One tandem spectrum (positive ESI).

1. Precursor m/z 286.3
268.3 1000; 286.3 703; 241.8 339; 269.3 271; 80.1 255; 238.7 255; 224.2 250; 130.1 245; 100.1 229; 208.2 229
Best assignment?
Ion formula probably C17H36NO2+. A better scan would help confirm this. Eluted at 5.2 min.

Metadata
Source: Homo sapiens
Instrument: maXis
Preparation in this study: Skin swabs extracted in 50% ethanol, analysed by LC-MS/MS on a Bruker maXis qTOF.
Material: facial skin swab
Time: day 10
Project: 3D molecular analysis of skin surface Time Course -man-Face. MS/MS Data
